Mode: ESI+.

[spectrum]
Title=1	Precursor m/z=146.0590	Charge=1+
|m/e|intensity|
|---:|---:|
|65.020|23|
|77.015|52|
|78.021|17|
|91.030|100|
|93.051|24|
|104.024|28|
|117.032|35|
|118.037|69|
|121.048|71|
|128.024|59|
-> Tentative composition C9H8NO+. A better scan would help confirm this. It comes off at 1.0 min.

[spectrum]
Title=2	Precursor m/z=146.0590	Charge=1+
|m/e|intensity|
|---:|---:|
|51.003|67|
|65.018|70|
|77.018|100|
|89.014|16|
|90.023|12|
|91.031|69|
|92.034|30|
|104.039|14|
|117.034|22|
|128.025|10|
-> Tentative composition C9H8NO+. Much of the strong signal is not assigned to this ion. It comes off at 1.0 min.

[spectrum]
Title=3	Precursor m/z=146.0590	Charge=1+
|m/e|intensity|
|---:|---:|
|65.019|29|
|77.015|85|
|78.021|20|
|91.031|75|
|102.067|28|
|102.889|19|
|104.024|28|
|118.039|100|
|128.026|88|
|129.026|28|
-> Tentative composition C9H8NO+. It comes off at 1.0 min.

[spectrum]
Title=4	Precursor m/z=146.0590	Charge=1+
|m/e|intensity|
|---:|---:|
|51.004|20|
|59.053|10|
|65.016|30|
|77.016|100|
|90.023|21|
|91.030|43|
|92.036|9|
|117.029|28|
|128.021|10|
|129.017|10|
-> Tentative composition C9H8NO+. Much of the strong signal is not assigned to this ion. It comes off at 1.0 min.

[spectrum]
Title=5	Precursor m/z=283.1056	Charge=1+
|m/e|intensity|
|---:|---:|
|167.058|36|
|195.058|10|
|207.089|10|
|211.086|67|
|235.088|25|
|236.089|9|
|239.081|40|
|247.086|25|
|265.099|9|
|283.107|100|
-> C16H15N2O3+; most likely C16H14N2O3 as [M+H]+. No structure assigned. Class: Harmala alkaloids. A better scan would help confirm this. Confidence 0.74. It comes off at 1.0 min.
Assigned peaks: 167.058: C11H7N2+ loss of C5H8O3; 211.086: C13H11N2O+ loss of C3H4O2; 235.088: C15H11N2O+ loss of CH4O2; 239.081: C14H11N2O2+ loss of C2H4O; 247.086: C16H11N2O+ loss of 2 H2O; 265.099: C16H13N2O2+ loss of H2O; 283.107: C16H15N2O3+ (precursor)

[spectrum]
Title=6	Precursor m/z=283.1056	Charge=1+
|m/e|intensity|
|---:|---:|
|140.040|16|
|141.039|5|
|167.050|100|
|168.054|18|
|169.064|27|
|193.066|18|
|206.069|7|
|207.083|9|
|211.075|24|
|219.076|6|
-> C16H15N2O3+; most likely C16H14N2O3 as [M+H]+. No structure assigned. A better scan would help confirm this. Confidence 0.75. It comes off at 1.0 min.
Assigned peaks: 167.050: C12H7O+ loss of C4H8N2O2; 169.064: C12H9O+ loss of C4H6N2O2; 211.075: C14H11O2+ loss of C2H4N2O; 219.076: C11H11N2O3+ loss of C5H4

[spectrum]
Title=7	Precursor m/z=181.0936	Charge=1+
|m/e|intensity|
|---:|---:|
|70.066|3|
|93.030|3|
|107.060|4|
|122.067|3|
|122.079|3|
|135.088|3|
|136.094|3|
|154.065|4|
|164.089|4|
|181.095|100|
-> Mass differences fit CH2O2 to 135.088. Low-mass fragments fit 122.079 C4H12NO3+. It comes off at 1.1 min.

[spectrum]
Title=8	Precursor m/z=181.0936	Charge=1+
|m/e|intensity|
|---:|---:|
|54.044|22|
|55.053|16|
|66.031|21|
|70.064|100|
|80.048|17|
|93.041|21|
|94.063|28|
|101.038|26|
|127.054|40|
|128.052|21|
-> Low-mass fragments fit 70.064 C4H8N+, 55.053 C4H7+. Commonly read as 70.064 (proline immonium), though other structures fit. It comes off at 1.1 min.

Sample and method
Species: Antarctic bacteria
Acquired on: Agilent QTOF
Treatment: sodium nitroprusside (SNP)
Medium: R2YE
Study: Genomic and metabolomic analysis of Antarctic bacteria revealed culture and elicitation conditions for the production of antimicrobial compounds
Keywords: Metabolome, Antarctic, Bacteria
